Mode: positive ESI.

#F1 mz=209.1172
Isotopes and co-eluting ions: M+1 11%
52.895: 4%
135.080: 74% C9H11O+ (C3H6O2 lost)
209.117: 100% C12H17O3+ precursor
Result: Ion formula C12H17O3+; adduct and structure open. A better scan would help confirm this. Estimated probability 0.97. tR 27.9 min. CE 23.

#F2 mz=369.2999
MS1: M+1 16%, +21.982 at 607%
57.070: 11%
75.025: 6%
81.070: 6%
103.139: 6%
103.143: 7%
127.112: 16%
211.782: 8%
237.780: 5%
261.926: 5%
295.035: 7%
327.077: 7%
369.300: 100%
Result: Ion formula probably C22H41O4+. tR 28.0 min. CE 23.

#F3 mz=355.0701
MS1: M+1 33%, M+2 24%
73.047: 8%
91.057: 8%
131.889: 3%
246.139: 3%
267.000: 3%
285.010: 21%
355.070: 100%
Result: Reads as siloxane background ion. Estimated probability 0.95. tR 28.0 min. CE 23.

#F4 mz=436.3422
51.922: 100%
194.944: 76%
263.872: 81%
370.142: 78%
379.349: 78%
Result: Ion formula probably C26H46NO4+. Some main peaks are unassigned, so the spectrum may be mixed. The spectrum may be mixed. tR 28.0 min. CE 23.

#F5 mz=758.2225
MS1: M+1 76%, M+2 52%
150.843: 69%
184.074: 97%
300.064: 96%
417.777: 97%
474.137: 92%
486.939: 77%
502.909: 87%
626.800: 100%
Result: Reads as siloxane background ion. A better scan would help confirm this. Estimated probability 0.93. tR 28.0 min. CE 23.

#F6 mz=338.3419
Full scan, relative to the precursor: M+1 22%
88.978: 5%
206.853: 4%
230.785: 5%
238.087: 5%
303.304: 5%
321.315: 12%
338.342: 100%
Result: Ion formula C22H44NO+; adduct and structure open. tR 28.0 min. CE 23.

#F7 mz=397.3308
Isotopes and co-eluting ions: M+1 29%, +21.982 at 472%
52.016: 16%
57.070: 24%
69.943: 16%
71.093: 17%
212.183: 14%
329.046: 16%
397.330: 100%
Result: Ion formula probably C24H45O4+. A better scan would help confirm this. tR 28.0 min. CE 23.

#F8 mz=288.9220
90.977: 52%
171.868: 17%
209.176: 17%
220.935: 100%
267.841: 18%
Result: Reads as inorganic or metal-containing ion. Estimated probability 0.65. tR 28.0 min. CE 23.

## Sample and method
Organism or sample type: Homo sapiens
Acquired on: Thermo Orbitrap Exploris 240
Treatment: HCMV infection (TB40/E-GFP)
Material: cultured fibroblast cells
Strain: HFF-hTERT fibroblasts
Time: 72 hours post infection
Title: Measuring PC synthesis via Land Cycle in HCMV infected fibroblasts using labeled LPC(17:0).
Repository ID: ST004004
